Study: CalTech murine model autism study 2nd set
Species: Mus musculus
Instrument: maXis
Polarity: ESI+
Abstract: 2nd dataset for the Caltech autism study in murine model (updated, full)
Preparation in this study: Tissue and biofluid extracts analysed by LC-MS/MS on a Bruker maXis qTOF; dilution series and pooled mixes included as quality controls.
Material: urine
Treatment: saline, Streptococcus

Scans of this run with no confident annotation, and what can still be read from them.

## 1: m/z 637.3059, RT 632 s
strong, >15%: 337.020, 393.088, 581.244 [C19H38N6NaO13+ loss of C4H8], 637.306 [C23H46N6NaO13+ precursor]
weak, <15%: 227.046, 239.039, 446.256 [C17H37N5NaO7+], 449.146, 469.128, 470.111, 511.475, 525.177 [C15H30N6NaO13+], 526.182, 582.241
Annotation?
Ion formula probably C23H46N6NaO13+.

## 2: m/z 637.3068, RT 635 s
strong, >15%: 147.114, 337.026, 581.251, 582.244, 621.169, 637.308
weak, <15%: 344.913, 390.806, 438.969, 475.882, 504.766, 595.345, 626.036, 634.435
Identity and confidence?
Ion formula probably C23H46N6NaO13+. A better scan would help confirm this.

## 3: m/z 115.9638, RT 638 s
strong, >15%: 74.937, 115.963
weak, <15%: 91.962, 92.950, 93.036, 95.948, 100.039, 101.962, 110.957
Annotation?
Likely inorganic or metal-containing ion. A better scan would help confirm this.

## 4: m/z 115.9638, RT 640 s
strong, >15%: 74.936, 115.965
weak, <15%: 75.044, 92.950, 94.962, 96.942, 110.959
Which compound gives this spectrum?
Likely inorganic or metal-containing ion.

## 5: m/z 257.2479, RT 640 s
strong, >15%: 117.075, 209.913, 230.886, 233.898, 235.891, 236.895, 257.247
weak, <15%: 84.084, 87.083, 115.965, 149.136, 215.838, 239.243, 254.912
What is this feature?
Ion formula probably C16H33O2+. Some main peaks are unassigned, so the spectrum may be mixed.

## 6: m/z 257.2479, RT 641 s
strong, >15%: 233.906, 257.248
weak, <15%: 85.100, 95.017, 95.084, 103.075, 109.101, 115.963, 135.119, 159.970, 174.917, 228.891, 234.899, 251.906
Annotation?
C16H33O2+; most likely C16H32O2 as [M+H]+. No structure assigned.

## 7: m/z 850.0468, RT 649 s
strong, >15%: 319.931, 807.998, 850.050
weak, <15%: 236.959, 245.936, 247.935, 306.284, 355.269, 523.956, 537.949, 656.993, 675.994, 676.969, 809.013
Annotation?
Neutral losses: C3H6 to 807.998.

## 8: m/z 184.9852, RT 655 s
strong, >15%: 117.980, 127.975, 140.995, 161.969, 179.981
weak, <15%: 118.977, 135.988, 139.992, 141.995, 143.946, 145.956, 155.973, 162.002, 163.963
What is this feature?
Likely inorganic or metal-containing ion.

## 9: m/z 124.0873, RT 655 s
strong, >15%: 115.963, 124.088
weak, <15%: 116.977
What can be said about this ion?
Ion formula probably C6H10N3+.

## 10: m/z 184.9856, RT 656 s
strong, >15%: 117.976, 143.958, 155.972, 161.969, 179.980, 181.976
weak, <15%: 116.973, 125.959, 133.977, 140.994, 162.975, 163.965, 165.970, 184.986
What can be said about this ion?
Likely inorganic or metal-containing ion.

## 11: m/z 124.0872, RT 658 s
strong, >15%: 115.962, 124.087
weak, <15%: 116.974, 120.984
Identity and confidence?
The ion is C6H10N3+. A better scan would help confirm this.

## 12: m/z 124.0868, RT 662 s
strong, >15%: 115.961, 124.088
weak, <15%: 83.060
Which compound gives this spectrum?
Ion formula probably C6H10N3+. A better scan would help confirm this.

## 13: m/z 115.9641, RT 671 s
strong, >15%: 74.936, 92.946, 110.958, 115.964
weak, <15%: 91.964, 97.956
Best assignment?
Likely inorganic or metal-containing ion. A better scan would help confirm this.

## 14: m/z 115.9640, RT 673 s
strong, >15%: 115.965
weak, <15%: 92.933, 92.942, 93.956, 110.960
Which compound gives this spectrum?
Likely inorganic or metal-containing ion. A better scan would help confirm this.

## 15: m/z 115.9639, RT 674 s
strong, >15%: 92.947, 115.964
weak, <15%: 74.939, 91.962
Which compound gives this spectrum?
Likely inorganic or metal-containing ion. A better scan would help confirm this.

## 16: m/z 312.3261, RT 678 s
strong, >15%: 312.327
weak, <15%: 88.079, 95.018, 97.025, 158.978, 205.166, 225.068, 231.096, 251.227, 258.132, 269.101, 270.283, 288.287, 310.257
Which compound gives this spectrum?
Ion formula probably C20H42NO+. A better scan would help confirm this.

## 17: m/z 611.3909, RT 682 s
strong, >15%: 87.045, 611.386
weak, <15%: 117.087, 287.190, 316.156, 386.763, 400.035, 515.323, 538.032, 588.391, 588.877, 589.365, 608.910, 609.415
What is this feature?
Unknown.

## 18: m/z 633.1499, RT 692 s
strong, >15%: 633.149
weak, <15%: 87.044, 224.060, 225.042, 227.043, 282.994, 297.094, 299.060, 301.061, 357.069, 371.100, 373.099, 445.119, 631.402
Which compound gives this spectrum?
Not annotated.

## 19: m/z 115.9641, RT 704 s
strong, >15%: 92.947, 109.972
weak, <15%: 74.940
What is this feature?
Likely inorganic or metal-containing ion. A better scan would help confirm this.

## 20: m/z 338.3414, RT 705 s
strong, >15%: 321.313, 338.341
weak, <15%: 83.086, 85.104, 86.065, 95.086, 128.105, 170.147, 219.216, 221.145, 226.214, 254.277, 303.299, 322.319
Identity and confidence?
Ion formula probably C22H44NO+.

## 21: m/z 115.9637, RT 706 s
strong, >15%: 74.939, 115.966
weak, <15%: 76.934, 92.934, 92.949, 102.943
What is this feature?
Likely inorganic or metal-containing ion. A better scan would help confirm this.

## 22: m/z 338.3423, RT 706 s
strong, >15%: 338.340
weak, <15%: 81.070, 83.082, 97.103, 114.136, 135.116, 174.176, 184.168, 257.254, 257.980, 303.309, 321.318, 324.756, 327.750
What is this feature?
A weak lead: FA 22:1 amide, C22H43NO, [M+H]+.

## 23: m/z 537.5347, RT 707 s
strong, >15%: 282.281 [C18H36NO+], 283.282, 537.534 [C34H69N2O2+ precursor]
weak, <15%: 254.242, 257.255, 281.295 [C18H37N2+], 282.196, 288.800, 299.310, 300.315, 305.060, 353.795, 362.191, 495.303
Identity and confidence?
[M+H]+ of C34H68N2O2; a weak lead is N-[2-(hexadecanoylamino)ethyl]hexadecanamide, CCCCCCCCCCCCCCCC(=O)NCCNC(=O)CCCCCCCCCCCCCCC or something close to it. A better scan would help confirm this.
Candidates for C34H68N2O2 [M+H]+, with the chance of each: N-[2-(hexadecanoylamino)ethyl]hexadecanamide, CCCCCCCCCCCCCCCC(=O)NCCNC(=O)CCCCCCCCCCCCCCC: 64%; not listed: 36%

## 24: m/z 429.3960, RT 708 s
strong, >15%: 109.102 [C8H13+], 127.111 [C8H15O+], 393.371 [C26H49O2+ loss of 2 H2O]
weak, <15%: 83.084, 184.888, 191.048, 267.273, 342.762, 381.775, 389.791, 394.374, 411.381 [C26H51O3+ loss of H2O], 426.888, 427.305
What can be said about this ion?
Ion formula probably C26H53O4+. A better scan would help confirm this.

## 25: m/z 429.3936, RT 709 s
strong, >15%: 109.101 [C8H13+], 393.373 [C26H49O2+ loss of 2 H2O], 394.372
weak, <15%: 81.072, 109.076, 127.109, 328.803, 344.671, 362.778, 394.904, 395.386, 411.379, 427.309, 427.355
What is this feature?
Ion formula probably C26H53O4+.

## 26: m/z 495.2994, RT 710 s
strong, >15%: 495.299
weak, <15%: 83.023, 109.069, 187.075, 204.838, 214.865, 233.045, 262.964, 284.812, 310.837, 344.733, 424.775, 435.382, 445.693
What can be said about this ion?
The ion is C29H45NaO3P+. Another ion of the same compound would help confirm this.

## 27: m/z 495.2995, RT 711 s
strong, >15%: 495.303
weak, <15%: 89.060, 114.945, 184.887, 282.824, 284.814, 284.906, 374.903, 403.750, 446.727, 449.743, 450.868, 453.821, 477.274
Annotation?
The ion is C29H45NaO3P+. Another ion of the same compound would help confirm this.

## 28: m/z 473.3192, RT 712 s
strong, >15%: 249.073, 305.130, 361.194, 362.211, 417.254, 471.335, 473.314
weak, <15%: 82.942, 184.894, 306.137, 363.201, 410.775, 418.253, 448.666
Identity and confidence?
Neutral losses: C4H8 to 417.254.

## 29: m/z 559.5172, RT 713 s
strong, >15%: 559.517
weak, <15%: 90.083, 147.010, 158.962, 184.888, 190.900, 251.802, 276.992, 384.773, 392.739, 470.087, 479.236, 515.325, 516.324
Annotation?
The ion is C34H68N2NaO2+. Another ion of the same compound would help confirm this.
